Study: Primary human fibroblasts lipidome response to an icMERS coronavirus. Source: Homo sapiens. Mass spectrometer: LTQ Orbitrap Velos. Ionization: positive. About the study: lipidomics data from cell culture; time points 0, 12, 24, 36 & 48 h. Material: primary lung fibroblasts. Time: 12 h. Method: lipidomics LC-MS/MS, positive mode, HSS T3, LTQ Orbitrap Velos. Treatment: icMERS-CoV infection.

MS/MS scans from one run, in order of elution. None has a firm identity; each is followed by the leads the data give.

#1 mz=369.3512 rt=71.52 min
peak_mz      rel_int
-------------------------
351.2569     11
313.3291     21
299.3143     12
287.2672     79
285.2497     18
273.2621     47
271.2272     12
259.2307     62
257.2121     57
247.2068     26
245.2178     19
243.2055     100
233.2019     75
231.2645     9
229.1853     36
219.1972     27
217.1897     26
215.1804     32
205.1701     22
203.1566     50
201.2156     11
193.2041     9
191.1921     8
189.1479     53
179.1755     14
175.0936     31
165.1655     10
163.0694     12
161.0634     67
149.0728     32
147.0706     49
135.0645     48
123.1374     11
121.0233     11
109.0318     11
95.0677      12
Composition C27H45+; not identified further. This scan alone may not settle the call. Some main peaks are unassigned, so the spectrum may be mixed.

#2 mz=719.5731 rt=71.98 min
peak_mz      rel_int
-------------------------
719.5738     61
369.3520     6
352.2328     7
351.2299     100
Probably CE 22:6, C49H76O2, as [M+Na]+.
Assigned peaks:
- m/z 351.2299 C22H32NaO2+
- m/z 369.3520 C27H45+
- m/z 719.5738 C49H76NaO2+ precursor

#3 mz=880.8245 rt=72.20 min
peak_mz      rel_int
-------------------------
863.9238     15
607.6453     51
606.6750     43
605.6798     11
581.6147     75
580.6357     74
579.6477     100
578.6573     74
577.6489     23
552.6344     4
Ion formula probably C55H108NO6+. The selected precursor is its M+2 isotope peak.

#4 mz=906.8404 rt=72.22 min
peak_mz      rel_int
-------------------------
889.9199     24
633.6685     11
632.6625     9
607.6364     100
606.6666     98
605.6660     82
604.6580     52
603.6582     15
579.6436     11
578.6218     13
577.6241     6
Ion formula probably C57H110NO6+.

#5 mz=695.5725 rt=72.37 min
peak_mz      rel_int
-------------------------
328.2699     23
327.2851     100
Composition C47H76NaO2+; not identified further. This scan alone may not settle the call. Some main peaks are unassigned, so the spectrum may be mixed.

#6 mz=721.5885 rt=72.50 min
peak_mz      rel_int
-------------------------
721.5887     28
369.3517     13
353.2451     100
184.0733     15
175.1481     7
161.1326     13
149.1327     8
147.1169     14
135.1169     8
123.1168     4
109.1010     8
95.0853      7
Tentatively the lipid CE 22:5 (C49H78O2, [M+Na]+).
Assigned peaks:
- m/z 95.0853 C7H11+
- m/z 109.1010 C8H13+
- m/z 123.1168 C9H15+
- m/z 135.1169 C10H15+
- m/z 147.1169 C11H15+
- m/z 149.1327 C11H17+
- m/z 161.1326 C12H17+
- m/z 175.1481 C13H19+
- m/z 353.2451 C22H34NaO2+
- m/z 369.3517 C27H45+
- m/z 721.5887 C49H78NaO2+ precursor

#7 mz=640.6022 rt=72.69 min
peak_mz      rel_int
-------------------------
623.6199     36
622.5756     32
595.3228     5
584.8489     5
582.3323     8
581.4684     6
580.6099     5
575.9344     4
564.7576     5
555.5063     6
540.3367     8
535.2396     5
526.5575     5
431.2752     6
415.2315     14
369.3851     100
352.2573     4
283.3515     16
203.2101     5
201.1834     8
Ion formula probably C43H78NO2+. This scan alone may not settle the call. Some main peaks are unassigned, so the spectrum may be mixed.

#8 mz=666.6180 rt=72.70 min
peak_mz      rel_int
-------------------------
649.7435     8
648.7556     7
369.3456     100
Ion formula probably C45H80NO2+. Some main peaks are unassigned, so the spectrum may be mixed.

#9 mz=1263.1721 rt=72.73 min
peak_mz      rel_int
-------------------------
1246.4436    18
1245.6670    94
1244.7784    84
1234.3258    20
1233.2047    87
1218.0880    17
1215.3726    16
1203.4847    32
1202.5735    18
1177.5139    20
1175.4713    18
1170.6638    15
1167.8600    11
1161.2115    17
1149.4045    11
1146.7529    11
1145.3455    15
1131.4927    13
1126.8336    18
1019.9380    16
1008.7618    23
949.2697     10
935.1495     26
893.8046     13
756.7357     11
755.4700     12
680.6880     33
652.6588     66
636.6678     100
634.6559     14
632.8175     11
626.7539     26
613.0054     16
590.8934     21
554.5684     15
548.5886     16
Ion formula probably C86H152NO4+. Another ion of the same compound would help confirm this.

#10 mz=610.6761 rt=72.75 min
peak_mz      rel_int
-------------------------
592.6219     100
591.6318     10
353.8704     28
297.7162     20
Reads as inorganic or metal-containing ion.

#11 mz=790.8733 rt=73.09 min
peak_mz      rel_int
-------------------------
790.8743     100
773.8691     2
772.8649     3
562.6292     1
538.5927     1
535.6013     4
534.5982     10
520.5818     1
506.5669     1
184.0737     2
Tentatively N,N-dioctadecyloctadecan-1-amine oxide, CCCCCCCCCCCCCCCCCC[N+]([O-])(CCCCCCCCCCCCCCCCCC)CCCCCCCCCCCCCCCCCC or a related isomer (C54H111NO, [M+H]+).
Assigned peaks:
- m/z 506.5669 C35H72N+
- m/z 520.5818 C36H74N+
- m/z 534.5982 C37H76N+
- m/z 538.5927 C36H76NO+
- m/z 562.6292 C39H80N+
- m/z 772.8649 C54H110N+
- m/z 790.8743 C54H112NO+ precursor
Chance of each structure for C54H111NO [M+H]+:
- N,N-dioctadecyloctadecan-1-amine oxide, CCCCCCCCCCCCCCCCCC[N+]([O-])(CCCCCCCCCCCCCCCCCC)CCCCCCCCCCCCCCCCCC 60%
- other 40%

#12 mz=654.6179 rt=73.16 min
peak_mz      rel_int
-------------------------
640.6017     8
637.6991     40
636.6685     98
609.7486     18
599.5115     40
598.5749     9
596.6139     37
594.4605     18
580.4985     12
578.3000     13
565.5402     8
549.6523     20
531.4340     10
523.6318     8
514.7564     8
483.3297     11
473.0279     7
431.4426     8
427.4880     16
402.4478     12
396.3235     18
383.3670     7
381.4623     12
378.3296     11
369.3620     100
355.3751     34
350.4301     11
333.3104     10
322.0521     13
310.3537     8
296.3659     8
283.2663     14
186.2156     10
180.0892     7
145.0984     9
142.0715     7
Ion formula probably C44H80NO2+.

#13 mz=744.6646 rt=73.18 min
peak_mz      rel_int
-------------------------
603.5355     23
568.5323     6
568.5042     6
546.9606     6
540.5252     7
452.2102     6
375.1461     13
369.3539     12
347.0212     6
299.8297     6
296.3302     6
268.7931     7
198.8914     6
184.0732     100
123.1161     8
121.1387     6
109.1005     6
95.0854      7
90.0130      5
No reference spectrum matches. Formula: undetermined. Low-mass fragments fit 123.1161 C9H15+, 109.1005 C8H13+, 95.0854 C7H11+.

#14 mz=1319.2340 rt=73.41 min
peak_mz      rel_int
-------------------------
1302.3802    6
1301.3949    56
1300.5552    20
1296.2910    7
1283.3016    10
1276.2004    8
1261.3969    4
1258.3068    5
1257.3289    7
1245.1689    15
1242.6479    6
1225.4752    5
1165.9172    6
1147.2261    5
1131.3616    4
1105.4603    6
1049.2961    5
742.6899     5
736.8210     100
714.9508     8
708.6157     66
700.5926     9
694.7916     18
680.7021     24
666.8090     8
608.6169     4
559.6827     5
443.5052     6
Ion formula probably C90H160NO4+. Another ion of the same compound would help confirm this. Some main peaks are unassigned, so the spectrum may be mixed.

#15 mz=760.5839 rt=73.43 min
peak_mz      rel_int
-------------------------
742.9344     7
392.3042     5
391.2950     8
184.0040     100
Ion formula probably C42H83NO8P+. This scan alone may not settle the call.

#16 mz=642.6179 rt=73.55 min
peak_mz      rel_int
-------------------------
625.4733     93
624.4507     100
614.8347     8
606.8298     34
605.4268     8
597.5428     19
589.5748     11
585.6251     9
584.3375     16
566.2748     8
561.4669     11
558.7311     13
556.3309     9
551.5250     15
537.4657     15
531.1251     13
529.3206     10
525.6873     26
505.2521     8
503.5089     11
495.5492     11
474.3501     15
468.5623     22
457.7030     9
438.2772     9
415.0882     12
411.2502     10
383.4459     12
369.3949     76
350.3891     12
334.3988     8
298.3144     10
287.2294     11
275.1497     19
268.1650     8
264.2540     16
Ion formula probably C43H80NO2+.
